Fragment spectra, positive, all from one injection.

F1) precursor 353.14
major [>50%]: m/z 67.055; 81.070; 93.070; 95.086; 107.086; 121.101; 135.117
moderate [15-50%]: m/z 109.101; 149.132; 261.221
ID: Low-mass fragments fit 135.117 C10H15+, 121.101 C9H13+, 109.101 C8H13+, 107.086 C8H11+, 95.086 C7H11+, 93.070 C7H9+, 81.070 C6H9+, 67.055 C5H7+. tR 322 s.

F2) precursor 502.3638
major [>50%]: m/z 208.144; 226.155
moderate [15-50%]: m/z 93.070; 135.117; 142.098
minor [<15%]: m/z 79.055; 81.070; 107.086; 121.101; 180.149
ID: Low-mass fragments fit 142.098 C6H12N3O+, 135.117 C10H15+, 121.101 C9H13+, 107.086 C8H11+, 93.070 C7H9+, 81.070 C6H9+, 79.055 C6H7+. tR 322 s.

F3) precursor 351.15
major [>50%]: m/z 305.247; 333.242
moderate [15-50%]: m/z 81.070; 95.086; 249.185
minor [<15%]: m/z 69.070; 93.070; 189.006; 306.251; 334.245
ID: Reads as nickel adduct ion (NiC15H33O3S+). A better scan would help confirm this. Estimated probability 0.78. tR 324 s.

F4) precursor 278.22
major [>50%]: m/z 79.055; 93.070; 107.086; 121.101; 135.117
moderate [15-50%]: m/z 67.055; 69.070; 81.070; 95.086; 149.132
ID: Ion formula probably C18H29O2+. The selected precursor is its M+1 isotope peak. Estimated probability 0.90. tR 322 s.

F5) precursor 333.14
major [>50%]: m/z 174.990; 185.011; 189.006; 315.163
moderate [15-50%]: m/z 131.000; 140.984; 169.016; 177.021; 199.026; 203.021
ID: Unassigned. tR 320 s.

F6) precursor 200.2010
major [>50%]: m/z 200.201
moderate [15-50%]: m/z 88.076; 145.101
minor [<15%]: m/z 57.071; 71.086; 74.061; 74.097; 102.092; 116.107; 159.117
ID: Low-mass fragments fit 116.107 C6H14NO+, 102.092 C5H12NO+, 88.076 C4H10NO+, 74.097 C4H12N+, 74.061 C3H8NO+, 71.086 C5H11+. tR 323 s.

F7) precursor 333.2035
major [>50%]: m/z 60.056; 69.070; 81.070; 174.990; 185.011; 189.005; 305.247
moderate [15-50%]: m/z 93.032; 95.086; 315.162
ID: Low-mass fragments fit 95.086 C7H11+, 81.070 C6H9+, 69.070 C5H9+. tR 324 s.

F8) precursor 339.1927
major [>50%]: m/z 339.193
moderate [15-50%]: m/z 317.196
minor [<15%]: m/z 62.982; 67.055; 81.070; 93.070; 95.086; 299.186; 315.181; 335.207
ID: Low-mass fragments fit 95.086 C7H11+, 93.070 C7H9+, 81.070 C6H9+, 67.055 C5H7+. tR 322 s.

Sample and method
Species: Euphorbiaceae
Acquired on: Q-Exactive Plus
Preparation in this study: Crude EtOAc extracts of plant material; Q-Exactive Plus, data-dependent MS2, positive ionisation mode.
Setting: New Caledonia
Method: Q-Exactive Plus, ddMS2, positive mode
Material: plant crude extract
Extract: ethyl acetate
Title: New Caledonian Euphorbiaceae part1
